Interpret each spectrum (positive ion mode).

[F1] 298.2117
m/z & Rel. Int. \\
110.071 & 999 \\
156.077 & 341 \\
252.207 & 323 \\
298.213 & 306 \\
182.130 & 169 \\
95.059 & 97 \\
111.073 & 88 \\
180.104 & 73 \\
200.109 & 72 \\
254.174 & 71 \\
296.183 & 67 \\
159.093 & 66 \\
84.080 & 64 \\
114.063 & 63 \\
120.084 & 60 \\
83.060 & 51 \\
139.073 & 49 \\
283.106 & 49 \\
C15H28N3O3+; most likely C15H27N3O3 as [M+H]+. No structure assigned. Retention 232 s.

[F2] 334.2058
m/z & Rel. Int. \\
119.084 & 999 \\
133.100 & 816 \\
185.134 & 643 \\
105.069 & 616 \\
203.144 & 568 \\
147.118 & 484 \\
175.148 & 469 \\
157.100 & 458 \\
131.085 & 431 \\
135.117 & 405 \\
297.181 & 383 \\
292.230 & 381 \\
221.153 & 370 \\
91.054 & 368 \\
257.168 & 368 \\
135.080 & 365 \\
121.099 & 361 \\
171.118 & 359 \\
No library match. Formula: undetermined. Fragments with one fitting formula: 135.117 C10H15+, 131.085 C10H11+, 91.054 C7H7+. Commonly read as 91.054 (benzyl or tropylium), though other structures fit. Retention 300 s.

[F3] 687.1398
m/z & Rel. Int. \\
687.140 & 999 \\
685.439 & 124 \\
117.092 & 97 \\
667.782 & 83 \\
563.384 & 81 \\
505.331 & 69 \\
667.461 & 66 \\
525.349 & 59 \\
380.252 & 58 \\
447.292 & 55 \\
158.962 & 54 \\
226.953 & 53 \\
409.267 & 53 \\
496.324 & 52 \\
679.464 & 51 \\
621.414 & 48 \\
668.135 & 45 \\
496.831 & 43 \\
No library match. Formula: undetermined. Fragments with one fitting formula: 117.092 C6H13O2+. Retention 718 s.

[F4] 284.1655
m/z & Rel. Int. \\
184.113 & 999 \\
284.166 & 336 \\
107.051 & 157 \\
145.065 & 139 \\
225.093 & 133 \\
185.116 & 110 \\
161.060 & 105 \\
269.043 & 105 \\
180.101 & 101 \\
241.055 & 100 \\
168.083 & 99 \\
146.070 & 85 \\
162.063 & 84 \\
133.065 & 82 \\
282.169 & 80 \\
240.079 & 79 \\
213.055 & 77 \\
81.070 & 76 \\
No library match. Formula candidates: C18H22NO2+, score 0.49. Fragments with one fitting formula: 81.070 C6H9+. Retention 262 s.

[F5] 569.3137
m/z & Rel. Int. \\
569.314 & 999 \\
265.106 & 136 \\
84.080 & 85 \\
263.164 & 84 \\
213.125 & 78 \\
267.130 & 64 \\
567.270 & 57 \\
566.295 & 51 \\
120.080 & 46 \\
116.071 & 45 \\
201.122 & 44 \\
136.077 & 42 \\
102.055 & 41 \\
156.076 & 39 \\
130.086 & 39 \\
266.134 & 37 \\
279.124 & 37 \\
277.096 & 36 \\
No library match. Formula: undetermined. Fragments with one fitting formula: 120.080 C8H10N+, 116.071 C5H10NO2+, 102.055 C4H8NO2+. Commonly read as 120.080 (phenylalanine immonium), though other structures fit. Retention 251 s.

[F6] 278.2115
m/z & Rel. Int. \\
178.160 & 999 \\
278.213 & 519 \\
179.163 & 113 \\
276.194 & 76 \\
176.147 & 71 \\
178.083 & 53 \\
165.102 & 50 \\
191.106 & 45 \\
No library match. Formula candidates: C17H28NO2+, score 0.48. Retention 276 s.

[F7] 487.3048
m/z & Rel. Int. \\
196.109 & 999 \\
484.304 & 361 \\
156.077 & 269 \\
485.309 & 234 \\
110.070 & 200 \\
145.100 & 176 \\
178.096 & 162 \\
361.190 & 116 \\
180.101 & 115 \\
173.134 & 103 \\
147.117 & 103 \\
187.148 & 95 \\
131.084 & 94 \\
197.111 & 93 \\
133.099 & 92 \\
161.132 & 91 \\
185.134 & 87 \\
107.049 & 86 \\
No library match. Formula: undetermined. Fragments with one fitting formula: 147.117 C11H15+. Retention 282 s.

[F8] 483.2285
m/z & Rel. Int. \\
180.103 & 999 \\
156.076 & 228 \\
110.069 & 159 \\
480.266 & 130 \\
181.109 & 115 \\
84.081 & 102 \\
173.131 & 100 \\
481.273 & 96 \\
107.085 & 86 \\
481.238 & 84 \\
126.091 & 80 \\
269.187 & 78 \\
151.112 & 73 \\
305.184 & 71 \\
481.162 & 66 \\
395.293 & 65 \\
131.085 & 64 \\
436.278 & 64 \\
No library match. Formula: undetermined. Fragments with one fitting formula: 131.085 C10H11+, 107.085 C8H11+, 84.081 C5H10N+. Retention 268 s.

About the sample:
Sample origin: Rattus norvegicus
Acquired on: impact
This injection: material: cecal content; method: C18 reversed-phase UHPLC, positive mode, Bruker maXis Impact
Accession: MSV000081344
